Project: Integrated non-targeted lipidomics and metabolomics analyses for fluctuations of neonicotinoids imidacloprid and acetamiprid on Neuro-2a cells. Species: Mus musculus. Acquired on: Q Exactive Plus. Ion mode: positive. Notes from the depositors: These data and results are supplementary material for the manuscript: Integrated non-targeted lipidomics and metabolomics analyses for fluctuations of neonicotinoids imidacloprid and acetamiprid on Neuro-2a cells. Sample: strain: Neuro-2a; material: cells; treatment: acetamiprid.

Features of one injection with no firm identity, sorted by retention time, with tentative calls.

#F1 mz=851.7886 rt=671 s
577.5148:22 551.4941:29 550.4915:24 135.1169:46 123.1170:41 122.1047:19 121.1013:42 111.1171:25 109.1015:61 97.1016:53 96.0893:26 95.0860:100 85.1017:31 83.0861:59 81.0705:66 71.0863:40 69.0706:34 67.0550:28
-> Small ions: 109.1015 C8H13+, 97.1016 C7H13+, 95.0860 C7H11+, 83.0861 C6H11+, 81.0705 C6H9+.

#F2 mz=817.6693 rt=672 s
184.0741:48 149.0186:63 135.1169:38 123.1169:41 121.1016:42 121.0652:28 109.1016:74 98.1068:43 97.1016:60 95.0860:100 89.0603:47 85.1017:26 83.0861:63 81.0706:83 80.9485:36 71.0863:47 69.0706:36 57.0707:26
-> Small ions: 109.1016 C8H13+, 97.1016 C7H13+, 95.0860 C7H11+, 83.0861 C6H11+, 81.0706 C6H9+.

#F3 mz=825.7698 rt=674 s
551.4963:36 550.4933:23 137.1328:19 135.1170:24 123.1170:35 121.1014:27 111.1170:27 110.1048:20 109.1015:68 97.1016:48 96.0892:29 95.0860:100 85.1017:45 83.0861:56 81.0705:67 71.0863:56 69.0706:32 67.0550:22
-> Small ions: 109.1015 C8H13+, 95.0860 C7H11+, 83.0861 C6H11+, 81.0705 C6H9+, 71.0863 C5H11+.

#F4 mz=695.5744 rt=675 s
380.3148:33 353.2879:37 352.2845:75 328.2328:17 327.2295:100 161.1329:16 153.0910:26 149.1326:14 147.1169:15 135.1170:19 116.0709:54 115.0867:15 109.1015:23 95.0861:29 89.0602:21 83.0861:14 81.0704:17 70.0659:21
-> Small ions: 116.0709 C5H10NO2+, 109.1015 C8H13+, 95.0861 C7H11+, 89.0602 C4H9O2+, 70.0659 C4H8N+.

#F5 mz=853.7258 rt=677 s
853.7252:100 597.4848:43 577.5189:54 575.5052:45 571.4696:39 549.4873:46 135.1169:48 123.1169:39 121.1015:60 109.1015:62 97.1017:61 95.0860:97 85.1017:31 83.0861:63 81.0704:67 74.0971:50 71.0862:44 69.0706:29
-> Best ion formula, uncertain: C53H98NaO6+.

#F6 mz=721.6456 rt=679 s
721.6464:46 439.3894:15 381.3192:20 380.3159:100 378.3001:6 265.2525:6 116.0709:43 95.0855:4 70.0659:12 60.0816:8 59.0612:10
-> Small ions: 116.0709 C5H10NO2+, 70.0659 C4H8N+. Tentative formulas, best first: C44H85N2O5+ (score 0.66, explains 73%).

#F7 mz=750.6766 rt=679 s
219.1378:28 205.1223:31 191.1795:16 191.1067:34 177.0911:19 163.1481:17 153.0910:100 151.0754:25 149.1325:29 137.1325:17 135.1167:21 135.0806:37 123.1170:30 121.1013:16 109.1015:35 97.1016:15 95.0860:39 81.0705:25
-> Small ions: 149.1325 C11H17+, 135.0806 C9H11O+, 109.1015 C8H13+, 95.0860 C7H11+, 81.0705 C6H9+. Tentative formulas, best first: C50H88NO3+ (score 0.82, explains 95%).

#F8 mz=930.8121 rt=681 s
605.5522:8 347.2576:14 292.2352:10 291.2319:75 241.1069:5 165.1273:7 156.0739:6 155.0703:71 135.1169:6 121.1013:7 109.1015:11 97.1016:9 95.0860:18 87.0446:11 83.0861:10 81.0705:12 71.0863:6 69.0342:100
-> Small ions: 155.0703 C8H11O3+, 109.1015 C8H13+, 95.0860 C7H11+, 81.0705 C6H9+, 69.0342 C4H5O+.

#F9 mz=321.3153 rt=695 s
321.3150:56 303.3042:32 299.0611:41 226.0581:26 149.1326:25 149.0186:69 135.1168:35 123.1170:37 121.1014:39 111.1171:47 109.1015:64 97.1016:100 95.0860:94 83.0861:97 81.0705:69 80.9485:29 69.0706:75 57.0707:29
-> Likely formula C22H42O2 ([M+H-H2O]+, ion C22H41O+). Likely class: Fatty Acyls.

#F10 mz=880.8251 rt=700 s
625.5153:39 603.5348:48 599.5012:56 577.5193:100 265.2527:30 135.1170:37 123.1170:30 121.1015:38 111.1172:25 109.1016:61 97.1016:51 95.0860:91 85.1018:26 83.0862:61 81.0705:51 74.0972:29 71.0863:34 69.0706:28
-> Small ions: 109.1016 C8H13+, 97.1016 C7H13+, 95.0860 C7H11+, 83.0862 C6H11+, 81.0705 C6H9+.

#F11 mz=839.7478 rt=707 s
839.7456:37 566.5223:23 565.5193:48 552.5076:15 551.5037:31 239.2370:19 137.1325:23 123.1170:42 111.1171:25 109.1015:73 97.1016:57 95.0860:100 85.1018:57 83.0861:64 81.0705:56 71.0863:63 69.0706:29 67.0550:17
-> Best ion formula, uncertain: C53H100NaO5+.

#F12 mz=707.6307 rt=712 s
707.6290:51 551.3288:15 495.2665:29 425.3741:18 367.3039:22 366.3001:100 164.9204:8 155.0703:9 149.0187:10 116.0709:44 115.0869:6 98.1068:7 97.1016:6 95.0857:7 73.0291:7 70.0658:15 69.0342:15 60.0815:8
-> Small ions: 155.0703 C8H11O3+, 116.0709 C5H10NO2+, 95.0857 C7H11+, 70.0658 C4H8N+, 69.0342 C4H5O+.

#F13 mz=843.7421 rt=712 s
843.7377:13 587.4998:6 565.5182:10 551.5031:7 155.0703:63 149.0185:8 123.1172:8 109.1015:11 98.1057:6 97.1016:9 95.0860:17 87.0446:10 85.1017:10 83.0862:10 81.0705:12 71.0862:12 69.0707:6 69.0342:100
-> Best ion formula, uncertain: C52H100NaO6+.

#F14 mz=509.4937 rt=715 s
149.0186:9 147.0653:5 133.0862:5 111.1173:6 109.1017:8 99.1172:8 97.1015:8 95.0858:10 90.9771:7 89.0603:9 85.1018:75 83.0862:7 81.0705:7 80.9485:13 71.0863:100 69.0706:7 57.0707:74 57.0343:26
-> Best ion formula, uncertain: C33H65O3+.

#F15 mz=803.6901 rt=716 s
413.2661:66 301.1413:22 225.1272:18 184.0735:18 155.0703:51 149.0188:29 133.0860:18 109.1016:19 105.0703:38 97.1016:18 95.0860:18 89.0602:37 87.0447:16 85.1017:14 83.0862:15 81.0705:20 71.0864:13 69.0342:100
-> Best ion formula, uncertain: C49H96KO5+.

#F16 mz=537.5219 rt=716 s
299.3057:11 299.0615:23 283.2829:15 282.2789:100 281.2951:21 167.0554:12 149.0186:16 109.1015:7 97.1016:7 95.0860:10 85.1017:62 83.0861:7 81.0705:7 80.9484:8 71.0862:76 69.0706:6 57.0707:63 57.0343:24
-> Small ions: 97.1016 C7H13+, 95.0860 C7H11+, 85.1017 C6H13+, 83.0861 C6H11+, 71.0862 C5H11+.

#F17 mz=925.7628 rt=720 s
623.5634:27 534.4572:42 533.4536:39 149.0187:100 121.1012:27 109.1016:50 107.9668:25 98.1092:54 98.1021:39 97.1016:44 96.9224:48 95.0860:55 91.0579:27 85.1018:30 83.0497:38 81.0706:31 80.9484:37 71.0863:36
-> Composition C57H106KO6+; not identified further. This ion alone may not settle the call.

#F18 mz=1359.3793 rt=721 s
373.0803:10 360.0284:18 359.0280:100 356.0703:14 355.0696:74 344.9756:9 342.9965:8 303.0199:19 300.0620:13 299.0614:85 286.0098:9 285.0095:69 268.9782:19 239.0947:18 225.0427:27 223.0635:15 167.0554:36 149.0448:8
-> Likely siloxane background ion.

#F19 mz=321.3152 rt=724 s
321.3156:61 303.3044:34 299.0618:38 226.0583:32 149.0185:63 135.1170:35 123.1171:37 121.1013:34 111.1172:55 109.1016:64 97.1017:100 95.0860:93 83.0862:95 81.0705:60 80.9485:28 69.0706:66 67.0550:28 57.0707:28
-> Likely formula C22H42O2 ([M+H-H2O]+, ion C22H41O+). Likely class: Fatty Acyls.

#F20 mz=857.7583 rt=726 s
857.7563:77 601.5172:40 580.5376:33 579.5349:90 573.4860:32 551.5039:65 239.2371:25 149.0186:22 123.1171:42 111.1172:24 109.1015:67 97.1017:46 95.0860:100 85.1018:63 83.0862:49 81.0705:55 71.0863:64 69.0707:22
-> Best ion formula, uncertain: C53H102NaO6+.

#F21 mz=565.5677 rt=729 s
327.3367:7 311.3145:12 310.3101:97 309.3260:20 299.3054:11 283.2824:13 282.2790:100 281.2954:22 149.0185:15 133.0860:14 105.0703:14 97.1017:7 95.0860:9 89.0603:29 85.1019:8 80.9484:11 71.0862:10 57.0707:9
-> Composition C36H73N2O2+; not identified further.

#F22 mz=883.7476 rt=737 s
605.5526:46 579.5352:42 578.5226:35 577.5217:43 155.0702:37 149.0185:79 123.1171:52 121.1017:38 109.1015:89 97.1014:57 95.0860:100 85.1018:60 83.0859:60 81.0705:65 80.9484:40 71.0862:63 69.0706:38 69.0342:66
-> Small ions: 109.1015 C8H13+, 95.0860 C7H11+, 81.0705 C6H9+, 71.0862 C5H11+, 69.0342 C4H5O+.

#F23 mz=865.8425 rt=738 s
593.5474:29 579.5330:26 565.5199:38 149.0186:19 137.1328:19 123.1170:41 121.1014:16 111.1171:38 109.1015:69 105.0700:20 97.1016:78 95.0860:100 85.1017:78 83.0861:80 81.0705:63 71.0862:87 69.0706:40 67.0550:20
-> Small ions: 97.1016 C7H13+, 95.0860 C7H11+, 85.1017 C6H13+, 83.0861 C6H11+, 71.0862 C5H11+.

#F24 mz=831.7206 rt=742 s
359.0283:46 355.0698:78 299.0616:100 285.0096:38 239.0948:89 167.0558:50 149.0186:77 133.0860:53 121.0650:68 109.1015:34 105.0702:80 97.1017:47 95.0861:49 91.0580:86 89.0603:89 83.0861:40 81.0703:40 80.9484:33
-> Best ion formula, uncertain: C51H100KO5+. This ion alone may not settle the call.

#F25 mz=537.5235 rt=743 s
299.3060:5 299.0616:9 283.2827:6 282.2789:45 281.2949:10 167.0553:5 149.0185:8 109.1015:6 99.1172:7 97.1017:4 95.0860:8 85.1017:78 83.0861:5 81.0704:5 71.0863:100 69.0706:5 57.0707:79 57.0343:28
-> Small ions: 109.1015 C8H13+, 99.1172 C7H15+, 95.0860 C7H11+, 85.1017 C6H13+, 71.0863 C5H11+.
